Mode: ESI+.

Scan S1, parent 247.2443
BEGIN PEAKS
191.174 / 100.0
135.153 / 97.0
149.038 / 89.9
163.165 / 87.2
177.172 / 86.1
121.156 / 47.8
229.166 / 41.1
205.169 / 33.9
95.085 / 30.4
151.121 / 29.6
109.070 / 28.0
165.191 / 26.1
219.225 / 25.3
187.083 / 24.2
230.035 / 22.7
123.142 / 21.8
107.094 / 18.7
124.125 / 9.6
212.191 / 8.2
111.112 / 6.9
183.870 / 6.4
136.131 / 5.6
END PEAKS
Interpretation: Ion formula C18H31+; adduct and structure open. This scan alone may not settle the call. Some main peaks are unassigned, so the spectrum may be mixed. Retention time: 87.1 min.

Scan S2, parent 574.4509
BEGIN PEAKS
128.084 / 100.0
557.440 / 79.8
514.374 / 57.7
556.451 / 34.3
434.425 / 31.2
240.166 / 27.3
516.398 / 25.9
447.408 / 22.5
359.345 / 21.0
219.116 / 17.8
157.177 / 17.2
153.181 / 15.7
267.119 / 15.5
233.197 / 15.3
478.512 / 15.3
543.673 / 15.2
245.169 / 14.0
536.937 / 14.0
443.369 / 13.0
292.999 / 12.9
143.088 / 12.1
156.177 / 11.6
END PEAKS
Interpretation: Tentative composition C35H60NO5+. Retention time: 82.9 min.

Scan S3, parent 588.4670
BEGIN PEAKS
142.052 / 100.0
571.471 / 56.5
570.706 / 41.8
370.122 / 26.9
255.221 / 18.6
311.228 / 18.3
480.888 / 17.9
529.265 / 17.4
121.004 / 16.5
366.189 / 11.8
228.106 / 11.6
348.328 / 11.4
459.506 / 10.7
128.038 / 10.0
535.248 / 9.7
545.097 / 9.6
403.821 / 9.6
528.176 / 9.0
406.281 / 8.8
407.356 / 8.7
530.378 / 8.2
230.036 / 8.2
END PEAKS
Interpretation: Tentative composition C36H62NO5+. Retention time: 83.9 min.

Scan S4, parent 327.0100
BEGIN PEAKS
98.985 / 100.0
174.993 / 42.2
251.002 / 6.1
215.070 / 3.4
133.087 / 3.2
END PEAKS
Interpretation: Tentative composition C9H19Cl3O4P+. Likely class: Organic phosphoric acids and derivatives. (p = 0.88). Retention time: 78.6 min.
Possible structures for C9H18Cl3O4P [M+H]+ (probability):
Tris(1-chloro-2-propyl)phosphate, CC(CCl)OP(=O)(OC(C)CCl)OC(C)CCl 0.30
Tris(2-chloropropyl) phosphate, CC(Cl)COP(=O)(OCC(C)Cl)OCC(C)Cl 0.04
not listed 0.66

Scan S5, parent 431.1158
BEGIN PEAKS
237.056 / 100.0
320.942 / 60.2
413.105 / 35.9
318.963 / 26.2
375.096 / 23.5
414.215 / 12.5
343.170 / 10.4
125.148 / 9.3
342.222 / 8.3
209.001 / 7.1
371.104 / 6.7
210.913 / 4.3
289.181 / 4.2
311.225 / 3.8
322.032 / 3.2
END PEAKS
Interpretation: Tentative composition C25H19O7+. (p = 0.68). Retention time: 86.2 min.
Peak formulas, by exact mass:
m/z 237.056 C15H9O3+
m/z 413.105 C25H17O6+ (H2O lost)

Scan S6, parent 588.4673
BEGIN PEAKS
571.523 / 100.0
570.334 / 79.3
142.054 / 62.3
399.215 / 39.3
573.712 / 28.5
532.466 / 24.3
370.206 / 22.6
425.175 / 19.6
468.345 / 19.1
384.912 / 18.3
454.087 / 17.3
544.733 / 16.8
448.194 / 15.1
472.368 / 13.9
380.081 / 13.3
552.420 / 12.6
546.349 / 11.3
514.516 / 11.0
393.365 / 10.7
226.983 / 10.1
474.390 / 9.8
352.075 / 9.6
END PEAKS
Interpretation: Tentative composition C36H62NO5+. Some main peaks are unassigned, so the spectrum may be mixed. Retention time: 87.2 min.

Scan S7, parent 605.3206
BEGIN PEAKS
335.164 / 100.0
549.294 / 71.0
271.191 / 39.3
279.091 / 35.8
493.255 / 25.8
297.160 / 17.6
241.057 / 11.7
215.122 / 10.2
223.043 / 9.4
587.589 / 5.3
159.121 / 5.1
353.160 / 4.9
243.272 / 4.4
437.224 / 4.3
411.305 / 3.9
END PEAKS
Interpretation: Ion formula C33H51O6P2+; adduct and structure open. This scan alone may not settle the call. Retention time: 84.3 min.

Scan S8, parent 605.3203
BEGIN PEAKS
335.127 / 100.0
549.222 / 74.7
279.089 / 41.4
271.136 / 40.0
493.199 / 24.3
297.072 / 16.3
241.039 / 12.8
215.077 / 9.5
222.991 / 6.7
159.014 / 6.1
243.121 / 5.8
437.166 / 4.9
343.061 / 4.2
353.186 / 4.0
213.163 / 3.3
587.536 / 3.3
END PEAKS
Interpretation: Ion formula C33H51O6P2+; adduct and structure open. This scan alone may not settle the call. Retention time: 78.7 min.

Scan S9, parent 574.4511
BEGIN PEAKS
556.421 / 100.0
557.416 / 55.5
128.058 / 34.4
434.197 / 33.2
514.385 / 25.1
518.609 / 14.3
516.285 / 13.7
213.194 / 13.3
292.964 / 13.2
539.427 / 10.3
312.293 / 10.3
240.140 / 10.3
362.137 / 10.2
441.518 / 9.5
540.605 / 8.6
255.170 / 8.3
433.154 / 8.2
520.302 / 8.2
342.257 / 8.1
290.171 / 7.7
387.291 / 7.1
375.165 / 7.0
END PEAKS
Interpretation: Tentative composition C35H60NO5+. Retention time: 87.5 min.

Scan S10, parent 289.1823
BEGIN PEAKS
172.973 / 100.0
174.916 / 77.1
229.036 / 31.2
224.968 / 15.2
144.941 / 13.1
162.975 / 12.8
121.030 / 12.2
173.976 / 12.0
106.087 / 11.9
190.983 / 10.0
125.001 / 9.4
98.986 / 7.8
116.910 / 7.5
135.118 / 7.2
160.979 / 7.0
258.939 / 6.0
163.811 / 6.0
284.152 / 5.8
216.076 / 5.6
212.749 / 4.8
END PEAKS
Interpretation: Fragments with one fitting formula: 135.118 C10H15+. Formula: undetermined. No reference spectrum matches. Retention time: 79.9 min.

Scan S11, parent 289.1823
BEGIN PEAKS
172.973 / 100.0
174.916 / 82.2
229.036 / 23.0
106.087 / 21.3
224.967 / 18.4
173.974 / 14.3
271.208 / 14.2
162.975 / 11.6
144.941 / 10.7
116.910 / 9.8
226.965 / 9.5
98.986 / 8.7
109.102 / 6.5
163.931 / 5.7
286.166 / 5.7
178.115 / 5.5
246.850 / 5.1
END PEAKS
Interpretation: Fragments with one fitting formula: 109.102 C8H13+. Formula: undetermined. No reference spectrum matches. Retention time: 89.2 min.

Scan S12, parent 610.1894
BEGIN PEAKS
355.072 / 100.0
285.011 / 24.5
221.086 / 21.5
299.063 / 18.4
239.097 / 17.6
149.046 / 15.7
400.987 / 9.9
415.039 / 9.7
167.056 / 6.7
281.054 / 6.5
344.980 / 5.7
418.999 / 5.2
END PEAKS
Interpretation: Likely siloxane background ion. (p = 0.95). Retention time: 83.7 min.

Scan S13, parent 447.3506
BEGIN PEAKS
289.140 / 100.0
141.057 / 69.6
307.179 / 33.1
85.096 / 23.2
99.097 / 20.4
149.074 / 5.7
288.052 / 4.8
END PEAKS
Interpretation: Tentative composition C28H47O4+. This spectrum alone may not be enough to confirm it. Some main peaks are unassigned, so the spectrum may be mixed. Retention time: 79.4 min.

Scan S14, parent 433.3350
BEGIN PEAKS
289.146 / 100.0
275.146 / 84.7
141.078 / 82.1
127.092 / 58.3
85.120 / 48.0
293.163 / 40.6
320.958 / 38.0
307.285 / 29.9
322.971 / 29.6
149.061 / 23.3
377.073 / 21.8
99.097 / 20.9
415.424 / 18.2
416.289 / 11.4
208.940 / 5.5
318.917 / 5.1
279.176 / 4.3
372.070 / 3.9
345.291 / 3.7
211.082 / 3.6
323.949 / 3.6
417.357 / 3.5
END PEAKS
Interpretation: Tentative composition C27H45O4+. Some main peaks are unassigned, so the spectrum may be mixed. Retention time: 84.3 min.

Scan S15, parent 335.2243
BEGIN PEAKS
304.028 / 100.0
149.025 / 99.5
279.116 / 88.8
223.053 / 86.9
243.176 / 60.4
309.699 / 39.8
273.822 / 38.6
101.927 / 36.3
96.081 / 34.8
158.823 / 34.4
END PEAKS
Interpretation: Tentative composition C20H31O4+. Retention time: 84.2 min.

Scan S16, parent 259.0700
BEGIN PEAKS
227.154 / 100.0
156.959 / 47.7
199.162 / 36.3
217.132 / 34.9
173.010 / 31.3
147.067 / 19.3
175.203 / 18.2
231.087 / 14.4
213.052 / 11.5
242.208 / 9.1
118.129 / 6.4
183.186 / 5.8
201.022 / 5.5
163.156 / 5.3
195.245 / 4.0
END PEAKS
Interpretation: Fragments with one fitting formula: 147.067 C6H11O4+. Formula: undetermined. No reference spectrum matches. Retention time: 87.0 min.

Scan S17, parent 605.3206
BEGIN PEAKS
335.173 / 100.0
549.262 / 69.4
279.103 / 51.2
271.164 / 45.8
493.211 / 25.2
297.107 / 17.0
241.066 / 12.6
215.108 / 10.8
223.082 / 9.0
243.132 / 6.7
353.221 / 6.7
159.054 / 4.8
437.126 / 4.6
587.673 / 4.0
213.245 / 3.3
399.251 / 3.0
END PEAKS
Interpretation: Likely Bis (2,4-di-tert-butylphenyl) pentaerythritol diphosphite, CC(C)(C)c1ccc(OP2OCC3(CO2)COP(Oc2ccc(C(C)(C)C)cc2C(C)(C)C)OC3)c(C(C)(C)C)c1 (C33H50O6P2, [M+H]+). Likely class: Benzene and substituted derivatives. This scan alone may not settle the call. (p = 0.73). Retention time: 85.5 min.
Possible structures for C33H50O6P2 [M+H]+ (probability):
Bis (2,4-di-tert-butylphenyl) pentaerythritol diphosphite, CC(C)(C)c1ccc(OP2OCC3(CO2)COP(Oc2ccc(C(C)(C)C)cc2C(C)(C)C)OC3)c(C(C)(C)C)c1 0.73
not listed 0.27
Peak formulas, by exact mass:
m/z 215.108 C14H15O2+
m/z 279.103 C18H15O3+

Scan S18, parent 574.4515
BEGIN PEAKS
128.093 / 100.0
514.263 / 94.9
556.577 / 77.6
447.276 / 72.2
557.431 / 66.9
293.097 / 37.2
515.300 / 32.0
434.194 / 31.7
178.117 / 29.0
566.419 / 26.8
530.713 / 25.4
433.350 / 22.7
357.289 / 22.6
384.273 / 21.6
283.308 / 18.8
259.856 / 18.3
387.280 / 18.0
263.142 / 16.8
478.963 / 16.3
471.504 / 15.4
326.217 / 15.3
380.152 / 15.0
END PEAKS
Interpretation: Tentative composition C35H60NO5+. Some main peaks are unassigned, so the spectrum may be mixed. Retention time: 86.3 min.

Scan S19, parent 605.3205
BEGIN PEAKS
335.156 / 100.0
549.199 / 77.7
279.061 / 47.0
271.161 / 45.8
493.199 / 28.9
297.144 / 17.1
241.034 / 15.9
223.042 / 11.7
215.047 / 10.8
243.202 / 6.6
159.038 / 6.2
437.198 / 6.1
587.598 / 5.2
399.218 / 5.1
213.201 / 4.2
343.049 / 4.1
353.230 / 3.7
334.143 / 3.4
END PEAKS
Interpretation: Ion formula C33H51O6P2+; adduct and structure open. This scan alone may not settle the call. Retention time: 87.7 min.

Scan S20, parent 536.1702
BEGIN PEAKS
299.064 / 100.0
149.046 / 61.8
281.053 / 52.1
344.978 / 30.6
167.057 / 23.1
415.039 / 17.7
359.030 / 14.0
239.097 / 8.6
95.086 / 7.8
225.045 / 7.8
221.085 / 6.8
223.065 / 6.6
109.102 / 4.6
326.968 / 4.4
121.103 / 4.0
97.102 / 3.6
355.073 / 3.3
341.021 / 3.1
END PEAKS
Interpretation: Fragments with one fitting formula: 149.046 C5H9O5+, 95.086 C7H11+. Formula: undetermined. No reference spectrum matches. Retention time: 79.1 min.

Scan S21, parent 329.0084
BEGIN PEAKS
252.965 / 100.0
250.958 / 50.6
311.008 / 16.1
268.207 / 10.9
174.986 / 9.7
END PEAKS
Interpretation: Likely inorganic or metal-containing ion. (p = 0.80). Retention time: 83.3 min.

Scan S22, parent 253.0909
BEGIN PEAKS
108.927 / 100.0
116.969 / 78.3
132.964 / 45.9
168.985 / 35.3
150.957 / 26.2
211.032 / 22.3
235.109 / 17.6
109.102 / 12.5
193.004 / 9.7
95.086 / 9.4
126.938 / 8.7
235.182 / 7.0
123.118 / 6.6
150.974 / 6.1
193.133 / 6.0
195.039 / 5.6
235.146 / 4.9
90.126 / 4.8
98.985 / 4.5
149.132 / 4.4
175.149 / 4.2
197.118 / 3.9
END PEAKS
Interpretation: Fragments with one fitting formula: 123.118 C9H15+, 109.102 C8H13+, 95.086 C7H11+. Formula: undetermined. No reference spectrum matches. Retention time: 82.3 min.

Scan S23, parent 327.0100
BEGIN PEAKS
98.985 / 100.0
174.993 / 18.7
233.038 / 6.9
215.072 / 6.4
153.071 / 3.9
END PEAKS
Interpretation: Tentative composition C9H19Cl3O4P+. Likely class: Organic phosphoric acids and derivatives. (p = 0.88). Retention time: 83.4 min.
Possible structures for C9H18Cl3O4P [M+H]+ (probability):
Tris(1-chloro-2-propyl)phosphate, CC(CCl)OP(=O)(OC(C)CCl)OC(C)CCl 0.30
Tris(2-chloropropyl) phosphate, CC(Cl)COP(=O)(OCC(C)Cl)OCC(C)Cl 0.04
not listed 0.66

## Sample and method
Species: Mus musculus
MS platform: LTQ Orbitrap Velos
Preparation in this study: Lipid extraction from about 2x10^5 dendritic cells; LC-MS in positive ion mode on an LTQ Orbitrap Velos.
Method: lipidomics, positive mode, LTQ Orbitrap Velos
Material: dendritic cells
Treatment: West Nile virus wild type (WNV-NY)
Time: 8 h
Study: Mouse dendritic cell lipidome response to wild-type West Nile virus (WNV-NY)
